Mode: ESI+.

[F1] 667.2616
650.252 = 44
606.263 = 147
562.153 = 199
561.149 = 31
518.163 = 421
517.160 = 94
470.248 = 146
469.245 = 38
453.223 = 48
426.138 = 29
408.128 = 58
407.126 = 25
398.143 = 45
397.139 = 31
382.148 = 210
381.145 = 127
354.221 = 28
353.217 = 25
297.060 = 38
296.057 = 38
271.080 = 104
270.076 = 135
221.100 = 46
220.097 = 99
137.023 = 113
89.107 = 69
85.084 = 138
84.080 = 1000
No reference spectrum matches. Formula: undetermined. Low-mass fragments fit 89.107 C4H13N2+, 84.080 C5H10N+. Eluted at 4.5 min.

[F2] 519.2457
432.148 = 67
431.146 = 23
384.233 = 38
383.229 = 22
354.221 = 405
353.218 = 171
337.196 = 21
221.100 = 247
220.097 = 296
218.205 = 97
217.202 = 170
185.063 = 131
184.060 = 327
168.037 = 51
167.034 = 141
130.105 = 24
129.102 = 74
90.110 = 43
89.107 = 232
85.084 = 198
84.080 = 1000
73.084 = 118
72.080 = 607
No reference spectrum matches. Formula: undetermined. Low-mass fragments fit 89.107 C4H13N2+, 84.080 C5H10N+, 72.080 C4H10N+. Eluted at 4.6 min.

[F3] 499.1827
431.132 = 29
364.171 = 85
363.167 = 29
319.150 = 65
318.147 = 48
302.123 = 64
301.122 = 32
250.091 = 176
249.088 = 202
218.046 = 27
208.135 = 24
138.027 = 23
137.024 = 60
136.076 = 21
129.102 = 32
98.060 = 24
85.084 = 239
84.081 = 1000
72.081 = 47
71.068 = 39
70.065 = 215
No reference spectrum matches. Formula: undetermined. Low-mass fragments fit 84.081 C5H10N+, 70.065 C4H8N+. Eluted at 4.9 min.

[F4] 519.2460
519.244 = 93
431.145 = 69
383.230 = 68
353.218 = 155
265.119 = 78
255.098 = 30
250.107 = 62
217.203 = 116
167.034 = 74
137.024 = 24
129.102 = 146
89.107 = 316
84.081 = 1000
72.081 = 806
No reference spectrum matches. Tentative formulas, best first: C25H35N4O8+, score 0.25. Low-mass fragments fit 129.102 C6H13N2O+, 89.107 C4H13N2+, 84.081 C5H10N+, 72.081 C4H10N+. Eluted at 4.7 min.

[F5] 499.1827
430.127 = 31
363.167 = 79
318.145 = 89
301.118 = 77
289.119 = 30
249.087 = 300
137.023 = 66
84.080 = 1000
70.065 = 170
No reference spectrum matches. Tentative formulas, best first: C24H27N4O8+, score 0.13. Low-mass fragments fit 84.080 C5H10N+, 70.065 C4H8N+. Eluted at 4.7 min.

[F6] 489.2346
489.236 = 79 [C24H33N4O7+ (precursor)]
401.136 = 48
353.219 = 143 [C17H29N4O4+]
220.097 = 282 [C12H14NO3+]
217.203 = 60 [C10H25N4O+]
137.023 = 52 [C7H5O3+ (*C(=O)c1cccc(O)c1O)]
129.102 = 50 [C6H13N2O+]
89.107 = 295 [C4H13N2+ (*NCCCCN)]
84.081 = 1000 [C5H10N+]
72.081 = 840 [C4H10N+ (*CCCCN)]
[M+H]+ of C24H32N4O7, probably Cepaciachelin, NCCCCNC(=O)C(CCCCNC(=O)c1cccc(O)c1O)NC(=O)c1cccc(O)c1O. Class: Benzene and substituted derivatives. (p = 0.73). Eluted at 4.9 min.
Chance of each structure for C24H32N4O7 [M+H]+: Cepaciachelin, NCCCCNC(=O)C(CCCCNC(=O)c1cccc(O)c1O)NC(=O)c1cccc(O)c1O 0.73 | other 0.27

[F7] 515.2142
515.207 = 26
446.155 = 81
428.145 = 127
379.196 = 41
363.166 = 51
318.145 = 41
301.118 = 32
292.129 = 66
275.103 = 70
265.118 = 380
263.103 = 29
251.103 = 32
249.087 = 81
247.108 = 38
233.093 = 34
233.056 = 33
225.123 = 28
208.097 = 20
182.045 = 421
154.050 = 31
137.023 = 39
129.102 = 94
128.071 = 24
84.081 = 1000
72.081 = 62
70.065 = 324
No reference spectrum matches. Tentative formulas, best first: C25H31N4O8+, score 0.23. Low-mass fragments fit 129.102 C6H13N2O+, 84.081 C5H10N+, 72.081 C4H10N+, 70.065 C4H8N+. Eluted at 4.7 min.

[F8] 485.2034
416.146 = 45 [C20H22N3O7+ (loss of C4H7N)]
398.136 = 109 [C20H20N3O6+ (loss of C4H9NO)]
349.187 = 36
265.119 = 70 [C13H17N2O4+]
262.119 = 78 [C13H16N3O3+]
245.093 = 57 [C13H13N2O3+]
235.108 = 392 [C12H15N2O3+]
221.092 = 31
198.161 = 45 [C10H20N3O+]
152.034 = 178 [C7H6NO3+]
137.023 = 40
129.102 = 123 [C6H13N2O+]
86.096 = 21
84.080 = 1000 [C5H10N+]
72.081 = 90 [C4H10N+]
70.065 = 566 [C4H8N+]
Tentative composition C24H29N4O7+. (p = 0.53). Eluted at 4.8 min.

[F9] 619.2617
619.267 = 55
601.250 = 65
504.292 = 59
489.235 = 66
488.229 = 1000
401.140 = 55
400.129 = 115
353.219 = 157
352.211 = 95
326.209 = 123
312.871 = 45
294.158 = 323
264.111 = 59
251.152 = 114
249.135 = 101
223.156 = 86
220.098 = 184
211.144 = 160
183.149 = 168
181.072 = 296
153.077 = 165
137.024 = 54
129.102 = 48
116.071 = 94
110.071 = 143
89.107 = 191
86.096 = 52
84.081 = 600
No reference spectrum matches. Formula: undetermined. Low-mass fragments fit 153.077 C6H9N4O+, 116.071 C5H10NO2+, 110.071 C5H8N3+, 89.107 C4H13N2+, 86.096 C5H12N+, 84.081 C5H10N+. Eluted at 4.9 min.

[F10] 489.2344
489.236 = 87 [C24H33N4O7+ (precursor)]
401.136 = 47
353.220 = 142
265.119 = 22
220.098 = 250 [C12H14NO3+]
217.203 = 61
137.024 = 50 [C7H5O3+ (*C(=O)c1cccc(O)c1O)]
129.102 = 44 [C6H13N2O+]
89.107 = 307 [C4H13N2+ (*NCCCCN)]
84.081 = 1000 [C5H10N+]
73.028 = 27
72.081 = 830 [C4H10N+ (*CCCCN)]
[M+H]+ of C24H32N4O7, probably Cepaciachelin, NCCCCNC(=O)C(CCCCNC(=O)c1cccc(O)c1O)NC(=O)c1cccc(O)c1O. Class: Benzene and substituted derivatives. (p = 0.73). Eluted at 5.0 min.
Chance of each structure for C24H32N4O7 [M+H]+: Cepaciachelin, NCCCCNC(=O)C(CCCCNC(=O)c1cccc(O)c1O)NC(=O)c1cccc(O)c1O 0.73 | other 0.27

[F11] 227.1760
227.176 = 36 [C12H23N2O2+ (precursor)]
154.159 = 60 [C10H20N+ (loss of C2H3NO2)]
153.138 = 21
153.091 = 25
114.091 = 62 [C6H12NO+]
114.055 = 52 [C5H8NO2+]
109.101 = 25
107.085 = 33
98.096 = 20
95.085 = 69 [C7H11+]
93.070 = 46 [C7H9+]
91.054 = 24
90.948 = 23
86.096 = 1000 [C5H12N+]
86.060 = 161 [C4H8NO+]
83.085 = 24
81.070 = 67 [C6H9+]
79.054 = 38
72.937 = 23
70.065 = 38
69.070 = 128 [C5H9+]
68.049 = 114 [C4H6N+]
67.054 = 75 [C5H7+]
57.070 = 34
55.934 = 22
55.054 = 72 [C4H7+]
Likely formula C12H22N2O2 ([M+H]+, ion C12H23N2O2+). Class: Carboxylic acids and derivatives. (p = 0.90). Eluted at 4.7 min.
Chance of each structure for C12H22N2O2 [M+H]+: Cyclo(L-leucyl-leucyl), CC(C)CC1NC(=O)C(CC(C)C)NC1=O 0.29 | Cyclo-(Leu-Ile), CCC(C)C1N=C(O)C(CC(C)C)N=C1O 0.04 | other 0.67

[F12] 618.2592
505.197 = 109 [C28H29N2O7+]
498.204 = 45 [C26H32N3O5S+]
477.201 = 156
476.206 = 31
362.194 = 63 [C24H28NS+]
361.193 = 62
360.191 = 101
358.128 = 56
357.130 = 44 [C15H21N2O8+]
330.132 = 36
263.139 = 32
261.073 = 131 [C18H13S+]
260.078 = 61 [C11H10N5O3+]
259.075 = 91
247.135 = 30
246.132 = 92
245.129 = 195 [C14H17N2O2+]
219.139 = 125
218.137 = 376
217.134 = 1000 [C13H17N2O+]
196.080 = 35
195.076 = 105 [C9H11N2O3+]
168.084 = 28
167.082 = 92 [C8H11N2O2+]
150.091 = 29
139.086 = 43 [C7H11N2O+]
116.071 = 90 [C5H10NO2+]
84.081 = 51 [C5H10N+]
Likely formula C29H39N5O8S ([M+H]+, ion C29H40N5O8S+). A better scan would help confirm this. (p = 0.86). Eluted at 4.4 min.
Chance of each structure for C29H39N5O8S [M+H]+: CS(=O)CCC(NC(=O)C1CCC(=O)N1)C(=O)N1CCCC1C(=O)NC(Cc1ccccc1)C(=O)N1CCCC1C(=O)O (in silico) 0.10 | other 0.90

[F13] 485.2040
416.146 = 62 [C20H22N3O7+ (loss of C4H7N)]
398.135 = 123 [C20H20N3O6+ (loss of C4H9NO)]
349.187 = 44 [C17H25N4O4+]
304.166 = 22
265.119 = 65 [C13H17N2O4+]
262.119 = 85 [C13H16N3O3+]
245.093 = 52 [C13H13N2O3+]
235.108 = 417 [C12H15N2O3+]
221.092 = 25
198.160 = 32
152.034 = 193 [C7H6NO3+]
137.023 = 39
129.102 = 128 [C6H13N2O+]
84.081 = 1000 [C5H10N+]
72.081 = 59 [C4H10N+]
70.065 = 574 [C4H8N+]
Tentative composition C24H29N4O7+. (p = 0.53). Eluted at 5.0 min.

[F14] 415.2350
318.182 = 57 [C17H24N3O3+ (loss of C5H7NO)]
301.153 = 37
284.141 = 52
256.145 = 99 [C15H18N3O+]
211.145 = 138 [C11H19N2O2+]
205.098 = 87 [C11H13N2O2+]
188.071 = 159 [C11H10NO2+]
183.150 = 605 [C10H19N2O+]
159.092 = 96 [C10H11N2+]
141.101 = 27
125.071 = 96 [C6H9N2O+]
86.096 = 105 [C5H12N+]
70.065 = 1000 [C4H8N+]
[M+H]+ of C22H30N4O4; a weak lead is CCC(C)C(NC(=O)C1CCCN1)C(=O)NC(Cc1c[nH]c2ccccc12)C(=O)O or something close to it. (p = 0.53). Eluted at 4.8 min.
Chance of each structure for C22H30N4O4 [M+H]+: CC(C)CC(NC(=O)C1CCCN1)C(=O)NC(Cc1c[nH]c2ccccc12)C(=O)O 0.23 | CCC(C)C(NC(=O)C1CCCN1)C(=O)NC(Cc1c[nH]c2ccccc12)C(=O)O 0.10 | other 0.67

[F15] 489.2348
402.139 = 63
355.805 = 29
354.222 = 126
353.222 = 66 [C22H29N2O2+]
246.288 = 32
221.101 = 168
220.098 = 173 [C12H14NO3+]
217.204 = 53
150.055 = 60 [C8H8NO2+]
137.023 = 44 [C7H5O3+]
129.103 = 49 [C6H13N2O+]
124.928 = 28
111.067 = 29
105.103 = 40 [C4H13N2O+]
90.110 = 52
89.907 = 27
89.107 = 308 [C4H13N2+]
88.076 = 34
85.084 = 271
84.081 = 1000 [C5H10N+]
73.084 = 166
73.078 = 27
72.988 = 29
72.081 = 848 [C4H10N+]
70.065 = 41 [C4H8N+]
[M+H]+ of C24H32N4O7; best candidate, uncertain: Cepaciachelin, NCCCCNC(=O)C(CCCCNC(=O)c1cccc(O)c1O)NC(=O)c1cccc(O)c1O. Class: Benzene and substituted derivatives. (p = 0.70). Eluted at 4.8 min.
Chance of each structure for C24H32N4O7 [M+H]+: Cepaciachelin, NCCCCNC(=O)C(CCCCNC(=O)c1cccc(O)c1O)NC(=O)c1cccc(O)c1O 0.70 | other 0.30

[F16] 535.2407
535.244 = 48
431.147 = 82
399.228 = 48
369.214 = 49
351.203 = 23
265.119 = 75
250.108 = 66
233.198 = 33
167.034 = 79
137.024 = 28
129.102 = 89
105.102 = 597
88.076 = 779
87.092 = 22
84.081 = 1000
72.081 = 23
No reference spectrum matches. Tentative formulas, best first: C25H35N4O9+, score 0.31. Low-mass fragments fit 129.102 C6H13N2O+, 105.102 C4H13N2O+, 88.076 C4H10NO+, 84.081 C5H10N+. Eluted at 4.6 min.

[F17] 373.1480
373.148 = 913 [C15H26NaO9+ (precursor)]
269.100 = 1000 [C11H18NaO6+]
213.074 = 814 [C8H14NaO5+]
183.063 = 445 [C7H12NaO4+]
127.036 = 33
Tentative composition C15H26NaO9+. (p = 0.68). Eluted at 4.4 min.
Chance of each structure for C15H26O9 [M+Na]+: CC(O)CC(=O)OC(C)CC(=O)OC(C)CC(=O)OCC(O)CO 0.08 | 2,3-bis(3-hydroxybutanoyloxy)propyl 3-hydroxybutanoate, CC(O)CC(=O)OCC(COC(=O)CC(C)O)OC(=O)CC(C)O 0.05 | other 0.87

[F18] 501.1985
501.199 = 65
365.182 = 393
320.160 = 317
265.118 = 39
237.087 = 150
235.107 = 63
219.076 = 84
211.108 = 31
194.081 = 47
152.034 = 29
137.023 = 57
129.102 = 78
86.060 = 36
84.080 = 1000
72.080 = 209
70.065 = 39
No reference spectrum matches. Tentative formulas, best first: C24H29N4O8+, score 0.14. Low-mass fragments fit 84.080 C5H10N+, 72.080 C4H10N+. Eluted at 4.5 min.

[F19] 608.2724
608.269 = 284 [C29H39N5NaO8+ (precursor)]
472.254 = 470
454.244 = 45
442.115 = 33
427.233 = 174
398.221 = 37
377.120 = 31
354.144 = 34
344.160 = 1000 [C18H22N3O4+]
344.113 = 52 [C18H18NO6+]
326.149 = 53 [C18H20N3O3+]
323.208 = 58
318.185 = 42 [C22H24NO+]
285.134 = 83 [C15H17N4O2+]
275.103 = 77 [C14H15N2O4+]
257.096 = 32
195.113 = 460 [C10H15N2O2+]
159.092 = 31
151.847 = 29
150.055 = 173 [C8H8NO2+]
133.086 = 158
129.102 = 34
128.028 = 30
89.060 = 251
87.044 = 38
84.081 = 142 [C5H10N+]
Tentative composition C29H39N5NaO8+. This ion alone may not settle the call. (p = 0.56). Eluted at 4.3 min.

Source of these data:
Organism or sample type: Burkholderia
Mass spectrometer: Orbitrap ID-X
Medium: M9
Extract: butanol
Method: Orbitrap ID-X LC-MS/MS
Data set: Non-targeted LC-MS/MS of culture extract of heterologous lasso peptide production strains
